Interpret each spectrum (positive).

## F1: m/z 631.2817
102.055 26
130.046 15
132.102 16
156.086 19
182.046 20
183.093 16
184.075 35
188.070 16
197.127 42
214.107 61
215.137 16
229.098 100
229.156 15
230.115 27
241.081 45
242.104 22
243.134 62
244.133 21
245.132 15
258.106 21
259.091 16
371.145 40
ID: By mass alone: 132.102 C6H14NO2+, 102.055 C4H8NO2+. No formula scored well. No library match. It comes off at 7.4 min.

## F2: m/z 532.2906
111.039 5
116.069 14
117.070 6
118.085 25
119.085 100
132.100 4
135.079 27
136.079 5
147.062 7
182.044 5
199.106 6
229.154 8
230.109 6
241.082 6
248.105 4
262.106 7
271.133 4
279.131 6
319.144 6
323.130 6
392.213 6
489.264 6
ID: By mass alone: 119.085 C9H11+, 118.085 C5H12NO2+. No formula scored well. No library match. It comes off at 7.6 min.

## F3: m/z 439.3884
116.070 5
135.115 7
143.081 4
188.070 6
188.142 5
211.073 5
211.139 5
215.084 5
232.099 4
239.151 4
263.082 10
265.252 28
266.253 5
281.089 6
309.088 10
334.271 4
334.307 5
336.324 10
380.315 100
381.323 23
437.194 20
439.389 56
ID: Mass differences fit C3H9N to 380.315. Candidate ion formulas, none certain: C26H51N2O3+ (score 0.51, explains 51%). If right, neutral C26H50N2O3, [M+H]+. Under C26H51N2O3+: main product ions: 380.315 C23H42NO3+, 336.324 C22H42NO+, 265.252 C18H33O+, 188.142 C13H18N+, 143.081 C6H11N2O2+, 116.070 C5H10NO2+. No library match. It comes off at 7.7 min.

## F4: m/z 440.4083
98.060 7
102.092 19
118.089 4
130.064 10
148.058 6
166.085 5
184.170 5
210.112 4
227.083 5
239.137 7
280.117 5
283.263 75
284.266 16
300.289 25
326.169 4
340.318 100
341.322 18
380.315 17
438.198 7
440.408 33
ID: Tentative composition C27H54NO3+. A better scan would help confirm this. It comes off at 7.7 min.

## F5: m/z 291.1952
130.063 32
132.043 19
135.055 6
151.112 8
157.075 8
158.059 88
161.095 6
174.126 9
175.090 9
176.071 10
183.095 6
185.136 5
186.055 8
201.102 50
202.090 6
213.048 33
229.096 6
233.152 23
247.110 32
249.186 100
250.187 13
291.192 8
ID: Tentative composition C18H27O3+. The call may need more than this one scan. Some main peaks are unassigned, so the spectrum may be mixed. It comes off at 8.1 min.

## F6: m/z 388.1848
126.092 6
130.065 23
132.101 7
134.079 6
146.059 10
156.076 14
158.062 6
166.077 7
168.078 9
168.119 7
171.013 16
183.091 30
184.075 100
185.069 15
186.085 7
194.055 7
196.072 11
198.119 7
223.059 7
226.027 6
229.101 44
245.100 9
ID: By mass alone: 156.076 C6H10N3O2+. No formula scored well. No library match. It comes off at 8.3 min.

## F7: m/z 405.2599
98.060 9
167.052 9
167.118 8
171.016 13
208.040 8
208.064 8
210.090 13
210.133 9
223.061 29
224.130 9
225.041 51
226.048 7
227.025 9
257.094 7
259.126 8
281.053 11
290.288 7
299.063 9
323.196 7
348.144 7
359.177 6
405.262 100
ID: By mass alone: 167.118 C9H15N2O+, 98.060 C5H8NO+. No formula scored well. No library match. It comes off at 8.6 min.

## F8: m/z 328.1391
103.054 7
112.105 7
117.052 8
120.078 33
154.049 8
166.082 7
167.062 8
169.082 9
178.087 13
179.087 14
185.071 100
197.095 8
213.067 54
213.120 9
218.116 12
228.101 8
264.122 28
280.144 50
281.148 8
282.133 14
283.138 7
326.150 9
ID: Mass differences fit CH2O2 to 282.133, CH2O2 + H2O to 264.122. By mass alone: 154.049 C7H8NO3+, 103.054 C8H7+. No formula scored well. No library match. It comes off at 8.9 min.

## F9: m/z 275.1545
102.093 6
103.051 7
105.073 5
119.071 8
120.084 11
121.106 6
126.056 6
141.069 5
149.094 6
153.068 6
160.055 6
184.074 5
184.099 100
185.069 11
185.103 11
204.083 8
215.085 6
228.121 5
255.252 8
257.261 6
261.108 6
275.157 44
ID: By mass alone: 141.069 C11H9+. Candidate ion formulas, none certain: C19H19N2+ (score 0.15, explains 21%). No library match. It comes off at 9.0 min.

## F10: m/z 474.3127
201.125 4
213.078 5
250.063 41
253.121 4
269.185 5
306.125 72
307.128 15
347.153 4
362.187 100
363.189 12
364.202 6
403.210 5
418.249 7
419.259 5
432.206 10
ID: Tentative composition C28H45NO3P+. Likely class: Benzene and substituted derivatives. Confidence 0.72. It comes off at 9.9 min.
Structure candidates for C28H44NO3P [M+H]+, most likely first: CC(C)(C)c1ccc(OP(N)(=O)Oc2ccc(C(C)(C)C)cc2C(C)(C)C)c(C(C)(C)C)c1 (in silico), p=0.18; none of these, p=0.82
Annotated peaks: 250.063 C12H13NO3P+; 306.125 C16H21NO3P+ loss of C12H24; 362.187 C20H29NO3P+ loss of C8H16; 364.202 C20H31NO3P+ loss of C8H14; 418.249 C24H37NO3P+ loss of C4H8

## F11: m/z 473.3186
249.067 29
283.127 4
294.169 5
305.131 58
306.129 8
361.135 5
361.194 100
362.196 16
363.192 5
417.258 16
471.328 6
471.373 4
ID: Tentative composition C29H46O3P+. A better scan would help confirm this. It comes off at 10.6 min.

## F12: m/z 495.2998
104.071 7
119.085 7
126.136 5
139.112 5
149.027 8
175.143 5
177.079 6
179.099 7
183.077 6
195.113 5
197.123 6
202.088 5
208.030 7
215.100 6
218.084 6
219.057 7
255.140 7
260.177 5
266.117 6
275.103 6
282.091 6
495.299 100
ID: The ion is C29H45NaO3P+. Another ion of the same compound would help confirm this. It comes off at 10.6 min.

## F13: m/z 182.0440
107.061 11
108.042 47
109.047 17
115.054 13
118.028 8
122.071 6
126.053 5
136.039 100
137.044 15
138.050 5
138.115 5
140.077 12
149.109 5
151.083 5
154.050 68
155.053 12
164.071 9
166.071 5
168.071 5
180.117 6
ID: Tentative composition C8H8NO4+. The call may need more than this one scan. It comes off at 10.7 min.

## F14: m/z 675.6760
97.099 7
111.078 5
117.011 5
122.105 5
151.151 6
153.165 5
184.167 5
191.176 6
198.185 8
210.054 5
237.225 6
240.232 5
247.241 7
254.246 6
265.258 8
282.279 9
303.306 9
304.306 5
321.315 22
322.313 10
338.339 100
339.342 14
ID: The ion at 338.339 would be the monomer if this is a proton-bound dimer. Candidate ion formulas, none certain: C44H87N2O2+ (score 0.37, explains 45%). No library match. It comes off at 12.6 min.

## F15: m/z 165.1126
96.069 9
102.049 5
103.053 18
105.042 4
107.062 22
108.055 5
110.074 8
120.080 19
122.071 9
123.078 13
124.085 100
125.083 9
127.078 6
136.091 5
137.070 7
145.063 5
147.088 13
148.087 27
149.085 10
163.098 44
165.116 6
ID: Mass differences fit NH3 to 148.087. By mass alone: 122.071 C6H8N3+, 120.080 C8H10N+. Possible markers: 120.080 (phenylalanine immonium). No formula scored well. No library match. It comes off at 13.1 min.

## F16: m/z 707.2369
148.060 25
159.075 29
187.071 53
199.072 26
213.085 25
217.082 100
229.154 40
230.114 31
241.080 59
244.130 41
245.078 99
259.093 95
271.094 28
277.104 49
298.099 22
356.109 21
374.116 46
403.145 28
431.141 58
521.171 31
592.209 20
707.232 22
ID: By mass alone: 159.075 C6H11N2O3+. Candidate ion formulas, none certain: C24H44N4O18P+ (score 0.19, explains 100%). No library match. It comes off at 13.1 min.

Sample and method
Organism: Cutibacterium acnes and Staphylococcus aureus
Instrument: maXis
Material: culture supernatant
Time: day 11
Medium: BHI broth, anaerobic
Strain: KPA171202 and JE2
Treatment: coculture
Extract: methanol-water (4:1)
Project: C.acnes and S.aureus BHI coculture
